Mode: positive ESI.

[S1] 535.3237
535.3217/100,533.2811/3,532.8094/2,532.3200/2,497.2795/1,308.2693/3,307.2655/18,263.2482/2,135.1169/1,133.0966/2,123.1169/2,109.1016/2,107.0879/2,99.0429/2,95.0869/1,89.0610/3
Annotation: By mass alone: 109.1016 C8H13+, 95.0869 C7H11+, 89.0610 C4H9O2+. Commonly read as 89.0610 (polyethylene glycol unit), though other structures fit. No confident formula. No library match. Retention time: 8.4 min.

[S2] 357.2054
357.2066/10 precursor,275.1635/12,258.1546/12,257.1523/100,217.1584/39 C15H21O+,189.1643/40 C14H21+,177.1270/15 C12H17O+,175.1502/48,175.1136/33,161.0962/16 C11H13O+,157.1002/28,149.1320/25 C11H17+,147.1179/43 C11H15+,147.0790/10,135.0795/11,133.1005/72 C10H13+,125.0960/11 C8H13O+,121.1023/32 C9H13+,119.0863/71 C9H11+,109.1015/13 C8H13+,107.0858/14 C8H11+,105.0713/20 C8H9+
Annotation: C20H30NaO4+; most likely C20H30O4 as [M+Na]+. No structure assigned. Estimated probability 0.90. Retention time: 7.0 min.
Possible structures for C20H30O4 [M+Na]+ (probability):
  Crispanone, CC=C(C)C(=O)OC1C=C(C)CCC2(O)C(C(C)C)CC(=O)C12C: 0.18
  Lapidine, CC=C(C)C(=O)OC1CC(C)=CC(=O)C2(C)CCC(O)(C(C)C)C12: 0.09
  something else: 0.73

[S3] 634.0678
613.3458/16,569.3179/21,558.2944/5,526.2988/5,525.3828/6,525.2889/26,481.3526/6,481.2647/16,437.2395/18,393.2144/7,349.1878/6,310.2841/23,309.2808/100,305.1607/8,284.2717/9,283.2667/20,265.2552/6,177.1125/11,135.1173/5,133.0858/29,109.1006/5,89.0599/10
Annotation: By mass alone: 135.1173 C10H15+, 89.0599 C4H9O2+. No confident formula. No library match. Retention time: 8.0 min.

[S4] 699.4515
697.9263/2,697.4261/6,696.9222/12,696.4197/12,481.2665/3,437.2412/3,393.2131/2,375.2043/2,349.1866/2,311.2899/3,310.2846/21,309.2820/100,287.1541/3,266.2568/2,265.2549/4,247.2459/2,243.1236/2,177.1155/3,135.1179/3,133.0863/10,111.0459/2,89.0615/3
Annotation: Candidate ion formulas, none certain: C43H57F2N4O2+ (score 0.15, explains 90%). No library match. Retention time: 8.3 min.

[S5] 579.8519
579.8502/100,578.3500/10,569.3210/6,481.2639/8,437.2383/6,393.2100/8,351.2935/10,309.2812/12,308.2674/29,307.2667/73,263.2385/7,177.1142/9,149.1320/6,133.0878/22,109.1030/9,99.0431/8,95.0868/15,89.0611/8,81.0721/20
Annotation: By mass alone: 95.0868 C7H11+, 89.0611 C4H9O2+. No confident formula. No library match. Retention time: 8.4 min.

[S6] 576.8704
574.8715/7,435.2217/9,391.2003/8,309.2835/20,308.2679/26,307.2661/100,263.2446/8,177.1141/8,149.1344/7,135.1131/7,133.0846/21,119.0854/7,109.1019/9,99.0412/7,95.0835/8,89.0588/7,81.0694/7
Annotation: By mass alone: 109.1019 C8H13+, 89.0588 C4H9O2+. No confident formula. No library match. Retention time: 8.4 min.

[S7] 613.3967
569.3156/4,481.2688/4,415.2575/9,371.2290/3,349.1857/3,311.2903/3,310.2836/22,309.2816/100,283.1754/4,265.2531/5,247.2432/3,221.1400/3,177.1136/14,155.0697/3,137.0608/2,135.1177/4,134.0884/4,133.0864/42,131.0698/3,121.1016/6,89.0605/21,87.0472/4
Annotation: By mass alone: 121.1016 C9H13+, 89.0605 C4H9O2+. Commonly read as 89.0605 (polyethylene glycol unit), though other structures fit. No confident formula. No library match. Retention time: 8.1 min.

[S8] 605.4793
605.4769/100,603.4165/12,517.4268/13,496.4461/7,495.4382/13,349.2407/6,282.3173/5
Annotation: Best ion formula, uncertain: C35H66NaO6+. Retention time: 12.5 min.

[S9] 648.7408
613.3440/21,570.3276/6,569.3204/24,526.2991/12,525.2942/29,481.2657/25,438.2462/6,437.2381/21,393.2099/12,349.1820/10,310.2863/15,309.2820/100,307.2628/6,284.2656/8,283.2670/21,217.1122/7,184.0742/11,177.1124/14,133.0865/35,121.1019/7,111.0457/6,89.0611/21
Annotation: By mass alone: 121.1019 C9H13+, 111.0457 C6H7O2+, 89.0611 C4H9O2+. Commonly read as 89.0611 (polyethylene glycol unit), though other structures fit. No confident formula. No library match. Retention time: 7.9 min.

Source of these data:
Source given for the study: food metagenome
Mass spectrometer: maXis
Material: Burrito_with_beans_meatless
Food category: food_source_complex
Method: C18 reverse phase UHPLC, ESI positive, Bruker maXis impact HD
Setting: solid material, frozen
Extract: ethanol-water (19:1)
Title: GFOP - Food - Beverage - Data set 1
Tags: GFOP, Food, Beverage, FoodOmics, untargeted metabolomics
